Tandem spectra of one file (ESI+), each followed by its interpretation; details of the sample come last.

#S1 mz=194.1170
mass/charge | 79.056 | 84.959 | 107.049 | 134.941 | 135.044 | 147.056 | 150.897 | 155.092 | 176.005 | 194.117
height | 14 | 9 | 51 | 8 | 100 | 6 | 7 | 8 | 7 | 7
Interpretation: The ion is C11H16NO2+. This scan alone may not settle the call. (p = 0.97). Retention 4.0 min.
Peaks:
  194.117: C11H16NO2+ (precursor)
  135.044: C8H7O2+
  107.049: C7H7O+

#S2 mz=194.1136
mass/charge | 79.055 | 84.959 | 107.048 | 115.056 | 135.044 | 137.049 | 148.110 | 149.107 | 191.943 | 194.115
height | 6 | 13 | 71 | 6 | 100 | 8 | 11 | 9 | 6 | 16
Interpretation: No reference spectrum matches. No confident formula. Retention 3.2 min.

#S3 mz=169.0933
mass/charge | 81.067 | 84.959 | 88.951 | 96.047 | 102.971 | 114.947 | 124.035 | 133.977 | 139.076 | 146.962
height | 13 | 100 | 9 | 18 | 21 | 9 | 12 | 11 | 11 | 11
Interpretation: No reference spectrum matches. No confident formula. Mass differences fit C2H7N to 124.035. Retention 1.3 min.

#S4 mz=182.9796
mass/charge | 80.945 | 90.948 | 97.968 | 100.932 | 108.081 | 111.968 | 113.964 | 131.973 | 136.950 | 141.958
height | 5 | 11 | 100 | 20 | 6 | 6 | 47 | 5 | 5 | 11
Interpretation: Likely inorganic or metal-containing ion. (p = 0.80). Retention 2.1 min.

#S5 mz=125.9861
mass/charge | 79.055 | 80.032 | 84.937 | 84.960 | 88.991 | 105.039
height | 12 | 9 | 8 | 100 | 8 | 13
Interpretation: Likely inorganic or metal-containing ion. This scan alone may not settle the call. (p = 0.71). Retention 1.0 min.

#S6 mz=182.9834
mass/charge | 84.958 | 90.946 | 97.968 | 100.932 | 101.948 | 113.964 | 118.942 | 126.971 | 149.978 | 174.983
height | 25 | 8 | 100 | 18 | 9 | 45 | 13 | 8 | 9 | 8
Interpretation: Likely inorganic or metal-containing ion. (p = 0.65). Retention 1.2 min.

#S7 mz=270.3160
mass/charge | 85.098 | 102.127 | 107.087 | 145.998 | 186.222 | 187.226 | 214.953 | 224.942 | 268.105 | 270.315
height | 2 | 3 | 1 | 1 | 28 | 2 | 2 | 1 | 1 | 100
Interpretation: The ion is C18H40N+. This scan alone may not settle the call. (p = 0.97). Retention 5.4 min.
Peaks:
  270.315: C18H40N+ (precursor)
  186.222: C12H28N+
  102.127: C6H16N+

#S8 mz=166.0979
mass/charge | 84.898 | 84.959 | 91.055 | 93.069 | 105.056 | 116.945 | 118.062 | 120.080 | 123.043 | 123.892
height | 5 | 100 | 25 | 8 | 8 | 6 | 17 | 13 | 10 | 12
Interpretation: Tentative composition C8H12N3O+. This scan alone may not settle the call. Much of the strong signal is not assigned to this ion. Retention 5.1 min.

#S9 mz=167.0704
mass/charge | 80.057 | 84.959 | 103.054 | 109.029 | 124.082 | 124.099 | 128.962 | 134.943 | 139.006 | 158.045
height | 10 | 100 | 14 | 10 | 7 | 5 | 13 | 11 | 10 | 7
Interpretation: Likely formula C9H10O3 ([M+H]+, ion C9H11O3+). Much of the strong signal is not assigned to this ion. Retention 5.5 min.

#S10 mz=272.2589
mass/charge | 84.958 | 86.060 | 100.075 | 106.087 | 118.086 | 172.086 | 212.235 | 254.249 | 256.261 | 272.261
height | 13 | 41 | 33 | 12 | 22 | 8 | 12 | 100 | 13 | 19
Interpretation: Likely formula C16H33NO2 ([M+H]+, ion C16H34NO2+). (p = 0.76). Retention 4.5 min.
Peaks:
  272.261: C16H34NO2+ (precursor)
  254.249: C16H32NO+
  118.086: C5H12NO2+
  106.087: C4H12NO2+
  100.075: C5H10NO+
  86.060: C4H8NO+

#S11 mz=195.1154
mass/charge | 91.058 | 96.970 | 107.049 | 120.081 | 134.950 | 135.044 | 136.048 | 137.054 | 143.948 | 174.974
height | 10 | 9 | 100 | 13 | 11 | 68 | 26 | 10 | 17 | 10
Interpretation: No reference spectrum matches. No confident formula. Retention 3.7 min.

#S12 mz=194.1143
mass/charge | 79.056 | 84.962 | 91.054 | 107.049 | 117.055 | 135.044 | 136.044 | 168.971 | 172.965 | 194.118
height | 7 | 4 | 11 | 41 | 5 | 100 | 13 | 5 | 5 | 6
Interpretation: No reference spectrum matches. No confident formula. By mass alone: 117.055 C5H9O3+. Retention 3.9 min.

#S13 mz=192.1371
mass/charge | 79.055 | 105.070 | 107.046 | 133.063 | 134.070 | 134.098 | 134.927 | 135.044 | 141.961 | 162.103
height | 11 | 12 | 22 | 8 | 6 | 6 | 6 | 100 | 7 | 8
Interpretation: The ion is C12H18NO+. This scan alone may not settle the call. Much of the strong signal is not assigned to this ion. Retention 2.3 min.

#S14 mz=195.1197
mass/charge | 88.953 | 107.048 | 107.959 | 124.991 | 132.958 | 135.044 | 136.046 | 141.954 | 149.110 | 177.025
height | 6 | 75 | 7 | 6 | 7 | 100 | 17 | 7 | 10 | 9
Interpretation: The ion is C11H16NO2+. What was isolated is the M+1 isotope of that ion. (p = 0.93). Retention 2.9 min.

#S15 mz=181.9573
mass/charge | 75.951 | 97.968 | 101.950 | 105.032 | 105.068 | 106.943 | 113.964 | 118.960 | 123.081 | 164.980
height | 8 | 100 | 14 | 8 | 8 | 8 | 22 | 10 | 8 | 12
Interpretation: Likely inorganic or metal-containing ion. (p = 0.65). Retention 2.2 min.

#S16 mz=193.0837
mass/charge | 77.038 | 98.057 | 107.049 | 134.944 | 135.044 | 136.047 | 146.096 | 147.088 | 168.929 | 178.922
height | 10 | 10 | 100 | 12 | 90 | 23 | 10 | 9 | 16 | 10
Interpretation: Tentative composition C9H14NaO3+. This scan alone may not settle the call. Retention 2.6 min.

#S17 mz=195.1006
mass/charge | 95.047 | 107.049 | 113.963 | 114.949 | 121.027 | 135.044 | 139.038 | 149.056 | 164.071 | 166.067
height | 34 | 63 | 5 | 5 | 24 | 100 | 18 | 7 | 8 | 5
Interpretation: Likely formula C11H14O3 ([M+H]+, ion C11H15O3+). This scan alone may not settle the call. (p = 0.77). Retention 5.5 min.
Peaks:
  139.038: C7H7O3+
  135.044: C8H7O2+
  107.049: C7H7O+

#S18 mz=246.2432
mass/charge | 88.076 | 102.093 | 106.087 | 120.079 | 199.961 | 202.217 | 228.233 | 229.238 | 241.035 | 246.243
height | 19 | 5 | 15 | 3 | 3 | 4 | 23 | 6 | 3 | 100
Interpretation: The ion is C14H32NO2+. This scan alone may not settle the call. (p = 0.97). Retention 3.6 min.
Ranked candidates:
  Myristic acid, CCCCCCCCCCCCCC(=O)O as [M+NH4]+ 0.30
  2-[decyl(2-hydroxyethyl)amino]ethanol, CCCCCCCCCCN(CCO)CCO as [M+H]+ 0.24
  none of these 0.46
Peaks:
  246.243: C14H32NO2+ (precursor)
  228.233: C14H30NO+
  202.217: C12H28NO+
  106.087: C4H12NO2+
  88.076: C4H10NO+

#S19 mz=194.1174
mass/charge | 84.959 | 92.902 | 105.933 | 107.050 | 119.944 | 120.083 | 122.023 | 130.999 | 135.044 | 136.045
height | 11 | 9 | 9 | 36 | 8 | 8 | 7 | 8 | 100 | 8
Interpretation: The ion is C11H16NO2+. This scan alone may not settle the call. (p = 0.98). Retention 0.9 min.
Ranked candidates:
  (4-carboxyphenyl)methyl-trimethylazanium, C[N+](C)(C)Cc1ccc(C(=O)O)cc1 as [M]+ 0.13
  2-phenyl-2-(trimethylazaniumyl)acetate, C[N+](C)(C)C(C(=O)[O-])c1ccccc1 as [M+H]+ 0.03
  C[N+](C)(C)CC(=O)c1ccc(O)cc1 as [M]+ (in silico) 0.03
  none of these 0.81
Peaks:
  135.044: C8H7O2+
  122.023: C6H4NO2+
  107.050: C7H7O+

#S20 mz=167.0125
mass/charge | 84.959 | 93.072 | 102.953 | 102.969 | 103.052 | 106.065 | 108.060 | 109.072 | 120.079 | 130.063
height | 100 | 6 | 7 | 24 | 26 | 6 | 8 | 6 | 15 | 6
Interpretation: Likely inorganic or metal-containing ion. (p = 0.80). Retention 3.8 min.

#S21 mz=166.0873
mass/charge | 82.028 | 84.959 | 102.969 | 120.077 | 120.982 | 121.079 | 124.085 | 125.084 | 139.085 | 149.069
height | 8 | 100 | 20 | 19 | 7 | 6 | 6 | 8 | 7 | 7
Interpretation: The ion is C9H12NO2+. Much of the strong signal is not assigned to this ion. Retention 5.2 min.

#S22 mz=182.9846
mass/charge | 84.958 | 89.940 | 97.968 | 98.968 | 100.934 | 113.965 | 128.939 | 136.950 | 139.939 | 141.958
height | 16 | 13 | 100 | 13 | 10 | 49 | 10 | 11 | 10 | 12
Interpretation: Likely inorganic or metal-containing ion. (p = 0.65). Retention 2.1 min.

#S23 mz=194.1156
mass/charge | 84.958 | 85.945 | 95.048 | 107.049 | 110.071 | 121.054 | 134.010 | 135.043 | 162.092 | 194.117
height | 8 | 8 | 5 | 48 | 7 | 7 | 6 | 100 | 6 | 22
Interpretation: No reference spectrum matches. No confident formula. Mass differences fit C3H9N to 135.043. Retention 5.3 min.

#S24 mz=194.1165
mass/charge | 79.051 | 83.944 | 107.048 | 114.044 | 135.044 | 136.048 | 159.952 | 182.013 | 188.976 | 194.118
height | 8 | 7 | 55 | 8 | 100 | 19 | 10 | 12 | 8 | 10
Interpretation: The ion is C11H16NO2+. This scan alone may not settle the call. (p = 0.94). Retention 3.0 min.
Ranked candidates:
  (4-carboxyphenyl)methyl-trimethylazanium, C[N+](C)(C)Cc1ccc(C(=O)O)cc1 as [M]+ 0.11
  2-phenyl-2-(trimethylazaniumyl)acetate, C[N+](C)(C)C(C(=O)[O-])c1ccccc1 as [M+H]+ 0.03
  C[N+](C)(C)CC(=O)c1ccc(O)cc1 as [M]+ (in silico) 0.03
  none of these 0.83
Peaks:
  194.118: C11H16NO2+ (precursor)
  135.044: C8H7O2+

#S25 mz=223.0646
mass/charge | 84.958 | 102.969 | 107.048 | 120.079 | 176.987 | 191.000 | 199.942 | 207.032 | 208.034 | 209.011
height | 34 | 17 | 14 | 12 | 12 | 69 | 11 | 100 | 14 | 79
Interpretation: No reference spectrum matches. No confident formula. Retention 4.5 min.

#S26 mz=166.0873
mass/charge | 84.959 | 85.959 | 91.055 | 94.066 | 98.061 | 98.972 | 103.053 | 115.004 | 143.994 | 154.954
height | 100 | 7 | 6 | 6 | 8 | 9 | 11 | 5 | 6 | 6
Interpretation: Tentative composition C9H12NO2+. This scan alone may not settle the call. Much of the strong signal is not assigned to this ion. Retention 3.0 min.

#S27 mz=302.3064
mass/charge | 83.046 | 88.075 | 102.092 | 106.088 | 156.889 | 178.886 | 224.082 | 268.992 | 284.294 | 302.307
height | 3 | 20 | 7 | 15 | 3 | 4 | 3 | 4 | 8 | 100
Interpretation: The ion is C18H40NO2+. Retention 5.1 min.

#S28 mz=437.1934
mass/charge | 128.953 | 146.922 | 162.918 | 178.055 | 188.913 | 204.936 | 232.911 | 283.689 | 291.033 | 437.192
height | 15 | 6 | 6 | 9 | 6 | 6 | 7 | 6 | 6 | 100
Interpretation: Tentative composition C24H30NaO6+. This scan alone may not settle the call. Retention 5.5 min.

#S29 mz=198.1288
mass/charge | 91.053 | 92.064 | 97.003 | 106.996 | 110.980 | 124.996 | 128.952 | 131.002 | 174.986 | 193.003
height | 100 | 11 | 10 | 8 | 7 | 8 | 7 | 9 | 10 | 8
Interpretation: The ion is C14H16N+. This scan alone may not settle the call. (p = 0.96). Retention 2.6 min.
Peaks:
  91.053: C7H7+

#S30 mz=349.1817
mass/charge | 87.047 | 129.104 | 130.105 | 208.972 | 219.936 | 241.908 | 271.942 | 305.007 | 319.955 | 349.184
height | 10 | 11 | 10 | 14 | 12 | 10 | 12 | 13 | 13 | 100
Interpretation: Tentative composition C18H23F2N4O+. This scan alone may not settle the call. Retention 2.4 min.

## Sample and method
Instrument: maXis
Run details: method: polar C18 reverse phase, positive ESI, maXis Q-ToF; run type: blank
Dataset: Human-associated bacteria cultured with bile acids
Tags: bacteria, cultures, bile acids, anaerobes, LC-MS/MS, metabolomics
